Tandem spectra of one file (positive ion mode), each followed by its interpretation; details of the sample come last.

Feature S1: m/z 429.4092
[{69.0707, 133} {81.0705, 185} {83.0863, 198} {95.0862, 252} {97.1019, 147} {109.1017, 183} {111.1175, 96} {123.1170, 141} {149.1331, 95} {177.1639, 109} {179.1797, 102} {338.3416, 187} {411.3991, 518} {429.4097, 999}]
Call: Peaks explained: 95.0862 C7H11+, 83.0863 C6H11+, 81.0705 C6H9+. The ion is C30H53O+. It comes off at 1175 s.

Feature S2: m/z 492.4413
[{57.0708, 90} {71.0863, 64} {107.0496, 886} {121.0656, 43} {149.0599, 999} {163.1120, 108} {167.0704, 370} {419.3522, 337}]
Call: [M+NH4]+ of C31H54O3; a weak lead is octadecyl 3-(3-tert-butyl-4-hydroxyphenyl)propanoate, CCCCCCCCCCCCCCCCCCOC(=O)CCc1ccc(O)c(C(C)(C)C)c1 or something close to it. Class: Fatty Acyls. It comes off at 1201 s.
Structure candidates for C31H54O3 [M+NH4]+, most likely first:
  octadecyl 3-(3-tert-butyl-4-hydroxyphenyl)propanoate, CCCCCCCCCCCCCCCCCCOC(=O)CCc1ccc(O)c(C(C)(C)C)c1 (41%)
  tetradecyl 3-(3,5-ditert-butyl-4-hydroxyphenyl)propanoate, CCCCCCCCCCCCCCOC(=O)CCc1cc(C(C)(C)C)c(O)c(C(C)(C)C)c1 (4%)
  other (55%)

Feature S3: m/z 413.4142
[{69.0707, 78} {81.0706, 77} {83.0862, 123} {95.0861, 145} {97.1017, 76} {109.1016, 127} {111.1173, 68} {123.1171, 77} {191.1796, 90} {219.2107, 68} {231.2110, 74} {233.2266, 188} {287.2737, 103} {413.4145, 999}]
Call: Main product ions: 233.2266 C17H29+, 191.1796 C14H23+, 109.1016 C8H13+, 95.0861 C7H11+, 83.0862 C6H11+, 69.0707 C5H9+. Ion formula probably C30H53+. It comes off at 1194 s.

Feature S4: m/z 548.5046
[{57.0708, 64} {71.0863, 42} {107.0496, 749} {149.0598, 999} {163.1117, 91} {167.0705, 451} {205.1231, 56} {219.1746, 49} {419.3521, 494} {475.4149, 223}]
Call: Main product ions: 167.0705 C9H11O3+, 149.0598 C9H9O2+, 107.0496 C7H7O+. [M+NH4]+ of C35H62O3; probably Irganox 1076, CCCCCCCCCCCCCCCCCCOC(=O)CCc1cc(C(C)(C)C)c(O)c(C(C)(C)C)c1 or a near isomer. Class: Fatty Acyls. It comes off at 1185 s.
Structure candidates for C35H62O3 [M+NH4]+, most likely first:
  Irganox 1076, CCCCCCCCCCCCCCCCCCOC(=O)CCc1cc(C(C)(C)C)c(O)c(C(C)(C)C)c1 (73%)
  octadecyl 3-(2,3-ditert-butyl-4-hydroxyphenyl)propanoate, CCCCCCCCCCCCCCCCCCOC(=O)CCc1ccc(O)c(C(C)(C)C)c1C(C)(C)C (5%)
  other (22%)

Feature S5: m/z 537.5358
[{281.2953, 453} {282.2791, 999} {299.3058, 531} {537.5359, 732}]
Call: The ion is C34H69N2O2+. It comes off at 1202 s.

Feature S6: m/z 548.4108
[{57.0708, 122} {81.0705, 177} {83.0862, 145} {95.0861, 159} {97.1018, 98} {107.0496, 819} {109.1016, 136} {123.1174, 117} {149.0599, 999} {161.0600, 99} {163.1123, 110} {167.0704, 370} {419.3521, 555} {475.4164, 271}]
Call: Small ions: 163.1123 C11H15O+, 123.1174 C9H15+, 109.1016 C8H13+, 107.0496 C7H7O+, 97.1018 C7H13+, 95.0861 C7H11+, 83.0862 C6H11+, 81.0705 C6H9+. It comes off at 1189 s.

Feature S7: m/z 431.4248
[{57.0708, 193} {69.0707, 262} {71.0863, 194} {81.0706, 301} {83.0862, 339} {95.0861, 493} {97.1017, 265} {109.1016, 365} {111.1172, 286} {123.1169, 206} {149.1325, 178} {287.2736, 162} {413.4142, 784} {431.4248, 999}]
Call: Assigned ions: 109.1016 C8H13+, 95.0861 C7H11+, 83.0862 C6H11+. Ion formula probably C30H55O+. It comes off at 1203 s.

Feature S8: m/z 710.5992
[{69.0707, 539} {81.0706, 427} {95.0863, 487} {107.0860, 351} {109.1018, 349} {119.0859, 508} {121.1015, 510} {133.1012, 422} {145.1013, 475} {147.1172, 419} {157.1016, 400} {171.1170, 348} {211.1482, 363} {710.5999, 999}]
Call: Small ions: 157.1016 C12H13+, 147.1172 C11H15+, 121.1015 C9H13+, 119.0859 C9H11+, 109.1018 C8H13+, 107.0860 C8H11+, 95.0863 C7H11+, 81.0706 C6H9+. It comes off at 1190 s.

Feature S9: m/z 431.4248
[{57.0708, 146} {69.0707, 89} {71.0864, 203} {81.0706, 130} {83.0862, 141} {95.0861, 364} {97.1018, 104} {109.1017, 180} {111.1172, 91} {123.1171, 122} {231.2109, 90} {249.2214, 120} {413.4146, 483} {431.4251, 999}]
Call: Fragments: 109.1017 C8H13+, 95.0861 C7H11+, 71.0864 C5H11+, 57.0708 C4H9+. Ion formula probably C30H55O+. It comes off at 1194 s.

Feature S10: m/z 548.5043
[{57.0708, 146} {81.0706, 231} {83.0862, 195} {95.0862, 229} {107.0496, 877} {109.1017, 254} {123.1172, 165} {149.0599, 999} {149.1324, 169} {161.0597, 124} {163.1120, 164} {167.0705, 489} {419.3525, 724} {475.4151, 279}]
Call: Peaks explained: 167.0705 C9H11O3+, 149.0599 C9H9O2+, 107.0496 C7H7O+. [M+NH4]+ of C35H62O3; a weak lead is Irganox 1076, CCCCCCCCCCCCCCCCCCOC(=O)CCc1cc(C(C)(C)C)c(O)c(C(C)(C)C)c1 or something close to it. Class: Fatty Acyls. It comes off at 1200 s.
Structure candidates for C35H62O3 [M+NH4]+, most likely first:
  Irganox 1076, CCCCCCCCCCCCCCCCCCOC(=O)CCc1cc(C(C)(C)C)c(O)c(C(C)(C)C)c1 (69%)
  octadecyl 3-(2,3-ditert-butyl-4-hydroxyphenyl)propanoate, CCCCCCCCCCCCCCCCCCOC(=O)CCc1ccc(O)c(C(C)(C)C)c1C(C)(C)C (5%)
  other (26%)

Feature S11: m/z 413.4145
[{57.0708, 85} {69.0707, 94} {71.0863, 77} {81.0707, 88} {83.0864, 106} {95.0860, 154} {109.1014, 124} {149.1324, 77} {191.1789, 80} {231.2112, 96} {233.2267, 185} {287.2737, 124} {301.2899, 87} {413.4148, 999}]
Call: Main product ions: 233.2267 C17H29+, 95.0860 C7H11+. Ion formula probably C30H53+. It comes off at 1186 s.

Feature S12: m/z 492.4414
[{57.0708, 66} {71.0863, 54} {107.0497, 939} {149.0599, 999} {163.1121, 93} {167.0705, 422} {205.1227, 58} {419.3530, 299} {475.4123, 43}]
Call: Fragments: 419.3530 C27H47O3+, 167.0705 C9H11O3+, 149.0599 C9H9O2+, 107.0497 C7H7O+. [M+NH4]+ of C31H54O3; a weak lead is octadecyl 3-(3-tert-butyl-4-hydroxyphenyl)propanoate, CCCCCCCCCCCCCCCCCCOC(=O)CCc1ccc(O)c(C(C)(C)C)c1 or something close to it. Class: Fatty Acyls. It comes off at 1193 s.
Structure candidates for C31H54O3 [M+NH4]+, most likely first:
  octadecyl 3-(3-tert-butyl-4-hydroxyphenyl)propanoate, CCCCCCCCCCCCCCCCCCOC(=O)CCc1ccc(O)c(C(C)(C)C)c1 (41%)
  tetradecyl 3-(3,5-ditert-butyl-4-hydroxyphenyl)propanoate, CCCCCCCCCCCCCCOC(=O)CCc1cc(C(C)(C)C)c(O)c(C(C)(C)C)c1 (4%)
  other (55%)

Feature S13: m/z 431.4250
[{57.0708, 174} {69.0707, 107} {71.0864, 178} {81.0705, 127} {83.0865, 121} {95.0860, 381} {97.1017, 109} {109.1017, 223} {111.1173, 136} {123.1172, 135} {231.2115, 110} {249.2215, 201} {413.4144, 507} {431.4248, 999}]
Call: Fragments: 249.2215 C17H29O+, 111.1173 C8H15+, 109.1017 C8H13+, 95.0860 C7H11+, 71.0864 C5H11+, 57.0708 C4H9+. Ion formula probably C30H55O+. It comes off at 1186 s.

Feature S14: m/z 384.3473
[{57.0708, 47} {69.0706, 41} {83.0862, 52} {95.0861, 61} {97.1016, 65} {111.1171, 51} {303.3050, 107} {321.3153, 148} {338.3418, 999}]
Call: Assigned ions: 111.1171 C8H15+, 97.1016 C7H13+, 95.0861 C7H11+, 83.0862 C6H11+, 69.0706 C5H9+, 57.0708 C4H9+. The ion is C23H46NO3+. It comes off at 1187 s.

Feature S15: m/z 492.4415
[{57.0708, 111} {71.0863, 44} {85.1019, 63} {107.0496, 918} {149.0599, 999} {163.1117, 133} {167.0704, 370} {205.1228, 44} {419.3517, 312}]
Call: Fragment formulas: 167.0704 C9H11O3+, 149.0599 C9H9O2+, 107.0496 C7H7O+. [M+NH4]+ of C31H54O3; a weak lead is octadecyl 3-(3-tert-butyl-4-hydroxyphenyl)propanoate, CCCCCCCCCCCCCCCCCCOC(=O)CCc1ccc(O)c(C(C)(C)C)c1 or something close to it. Class: Fatty Acyls. It comes off at 1185 s.
Structure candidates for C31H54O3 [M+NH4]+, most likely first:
  octadecyl 3-(3-tert-butyl-4-hydroxyphenyl)propanoate, CCCCCCCCCCCCCCCCCCOC(=O)CCc1ccc(O)c(C(C)(C)C)c1 (41%)
  tetradecyl 3-(3,5-ditert-butyl-4-hydroxyphenyl)propanoate, CCCCCCCCCCCCCCOC(=O)CCc1cc(C(C)(C)C)c(O)c(C(C)(C)C)c1 (4%)
  other (55%)

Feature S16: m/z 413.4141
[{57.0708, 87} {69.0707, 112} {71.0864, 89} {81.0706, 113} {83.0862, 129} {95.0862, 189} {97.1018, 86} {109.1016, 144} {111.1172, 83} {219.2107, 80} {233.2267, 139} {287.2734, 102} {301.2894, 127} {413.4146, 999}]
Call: Fragment formulas: 233.2267 C17H29+, 109.1016 C8H13+, 95.0862 C7H11+, 83.0862 C6H11+, 81.0706 C6H9+, 69.0707 C5H9+. Ion formula probably C30H53+. It comes off at 1202 s.

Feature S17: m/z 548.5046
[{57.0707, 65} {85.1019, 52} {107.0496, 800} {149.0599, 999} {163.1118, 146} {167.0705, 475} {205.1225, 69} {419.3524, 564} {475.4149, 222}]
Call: Assigned ions: 149.0599 C9H9O2+, 107.0496 C7H7O+. [M+NH4]+ of C35H62O3; probably Irganox 1076, CCCCCCCCCCCCCCCCCCOC(=O)CCc1cc(C(C)(C)C)c(O)c(C(C)(C)C)c1 or a near isomer. Class: Fatty Acyls. It comes off at 1177 s.
Structure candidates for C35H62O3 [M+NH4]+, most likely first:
  Irganox 1076, CCCCCCCCCCCCCCCCCCOC(=O)CCc1cc(C(C)(C)C)c(O)c(C(C)(C)C)c1 (73%)
  octadecyl 3-(2,3-ditert-butyl-4-hydroxyphenyl)propanoate, CCCCCCCCCCCCCCCCCCOC(=O)CCc1ccc(O)c(C(C)(C)C)c1C(C)(C)C (5%)
  other (22%)

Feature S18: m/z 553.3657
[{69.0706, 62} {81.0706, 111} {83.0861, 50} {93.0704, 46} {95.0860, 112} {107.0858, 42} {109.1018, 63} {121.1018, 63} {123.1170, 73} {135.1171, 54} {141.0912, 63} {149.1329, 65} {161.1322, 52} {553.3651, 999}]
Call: Small ions: 149.1329 C11H17+, 135.1171 C10H15+, 123.1170 C9H15+, 121.1018 C9H13+, 109.1018 C8H13+, 95.0860 C7H11+, 81.0706 C6H9+, 69.0706 C5H9+. It comes off at 1190 s.

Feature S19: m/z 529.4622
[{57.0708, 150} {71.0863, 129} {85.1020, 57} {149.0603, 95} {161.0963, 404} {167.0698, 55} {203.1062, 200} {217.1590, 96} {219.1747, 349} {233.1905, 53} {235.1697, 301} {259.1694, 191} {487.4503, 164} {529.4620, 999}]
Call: Ion formula probably C35H61O3+. It comes off at 1171 s.
Structure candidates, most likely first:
  CCCCCCCCCCCCCCCCCCOC(=O)CC(O)c1cc(C(C)(C)C)c(O)c(C(C)(C)C)c1 as [M+H-H2O]+ (30%)
  CCCCCCCCCCCCCCCCCCOC(=O)C=Cc1cc(C(C)(C)C)c(O)c(C(C)(C)C)c1 as [M+H]+ (12%)
  other (58%)

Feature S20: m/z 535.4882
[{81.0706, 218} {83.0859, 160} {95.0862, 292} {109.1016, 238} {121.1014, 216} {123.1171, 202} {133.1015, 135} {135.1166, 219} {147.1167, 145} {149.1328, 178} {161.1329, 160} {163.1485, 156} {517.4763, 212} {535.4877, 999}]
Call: Small ions: 161.1329 C12H17+, 149.1328 C11H17+, 123.1171 C9H15+, 121.1014 C9H13+, 109.1016 C8H13+, 95.0862 C7H11+, 83.0859 C6H11+, 81.0706 C6H9+. It comes off at 1203 s.

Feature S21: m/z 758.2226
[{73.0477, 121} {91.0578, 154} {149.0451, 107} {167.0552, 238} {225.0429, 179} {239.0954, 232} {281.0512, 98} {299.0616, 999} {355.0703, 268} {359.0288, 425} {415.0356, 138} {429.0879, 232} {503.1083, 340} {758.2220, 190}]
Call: Likely siloxane background ion. It comes off at 1189 s.

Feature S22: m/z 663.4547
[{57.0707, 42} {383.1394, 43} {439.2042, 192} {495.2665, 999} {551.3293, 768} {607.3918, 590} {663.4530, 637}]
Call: Assigned ions: 439.2042 C26H32O4P+, 57.0707 C4H9+. [M+H]+ of C42H63O4P, probably Tris(2,4-di-tert-butylphenyl)phosphate, CC(C)(C)c1ccc(OP(=O)(Oc2ccc(C(C)(C)C)cc2C(C)(C)C)Oc2ccc(C(C)(C)C)cc2C(C)(C)C)c(C(C)(C)C)c1. It comes off at 1173 s.

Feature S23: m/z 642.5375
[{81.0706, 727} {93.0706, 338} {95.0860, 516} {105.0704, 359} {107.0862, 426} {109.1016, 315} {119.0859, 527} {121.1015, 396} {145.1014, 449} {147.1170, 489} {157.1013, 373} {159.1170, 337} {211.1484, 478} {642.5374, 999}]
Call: Small ions: 145.1014 C11H13+, 121.1015 C9H13+, 119.0859 C9H11+, 107.0862 C8H11+, 105.0704 C8H9+, 95.0860 C7H11+, 93.0706 C7H9+, 81.0706 C6H9+. It comes off at 1202 s.

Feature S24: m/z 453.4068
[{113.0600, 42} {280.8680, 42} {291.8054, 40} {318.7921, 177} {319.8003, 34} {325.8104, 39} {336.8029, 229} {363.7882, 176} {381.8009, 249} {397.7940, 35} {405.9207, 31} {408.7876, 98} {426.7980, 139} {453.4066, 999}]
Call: Ion formula probably C30H54NaO+. This ion alone may not settle the call. It comes off at 1198 s.

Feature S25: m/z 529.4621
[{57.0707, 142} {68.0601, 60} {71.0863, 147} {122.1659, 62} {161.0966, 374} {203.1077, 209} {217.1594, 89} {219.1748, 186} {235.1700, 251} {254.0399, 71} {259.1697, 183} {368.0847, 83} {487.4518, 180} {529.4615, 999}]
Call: Ion formula probably C35H61O3+. It comes off at 1184 s.
Structure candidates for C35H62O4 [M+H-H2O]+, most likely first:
  CCCCCCCCCCCCCCCCCCOC(=O)CC(O)c1cc(C(C)(C)C)c(O)c(C(C)(C)C)c1 (30%)
  other (70%)

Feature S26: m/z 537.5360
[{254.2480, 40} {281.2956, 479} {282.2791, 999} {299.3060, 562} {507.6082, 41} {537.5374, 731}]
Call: The ion is C34H69N2O2+. It comes off at 1179 s.

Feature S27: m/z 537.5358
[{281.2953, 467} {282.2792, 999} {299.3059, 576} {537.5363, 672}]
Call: The ion is C34H69N2O2+. It comes off at 1194 s.

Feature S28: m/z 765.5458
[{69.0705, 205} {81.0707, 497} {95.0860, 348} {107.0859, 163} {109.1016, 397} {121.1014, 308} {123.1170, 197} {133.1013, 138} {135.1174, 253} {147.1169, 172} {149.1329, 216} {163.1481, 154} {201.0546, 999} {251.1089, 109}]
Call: Ion formula probably C51H73O5+. This ion alone may not settle the call. It comes off at 1175 s.

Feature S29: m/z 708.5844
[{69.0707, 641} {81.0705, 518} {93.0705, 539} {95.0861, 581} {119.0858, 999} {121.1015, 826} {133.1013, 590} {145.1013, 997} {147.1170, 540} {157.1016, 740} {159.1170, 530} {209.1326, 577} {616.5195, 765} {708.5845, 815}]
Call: Small ions: 157.1016 C12H13+, 147.1170 C11H15+, 121.1015 C9H13+, 119.0858 C9H11+, 95.0861 C7H11+, 93.0705 C7H9+, 81.0705 C6H9+, 69.0707 C5H9+. It comes off at 1196 s.

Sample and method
Sample origin: Halapricum desulfurican
Mass spectrometer: Q Exactive
Material: archaeal cells, intact polar lipids
Strain: HSR12-1
Project: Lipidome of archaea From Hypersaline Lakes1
Keywords: hypersaline lakes, lipids, archaea, sulfur-respiring haloarchaea
Repository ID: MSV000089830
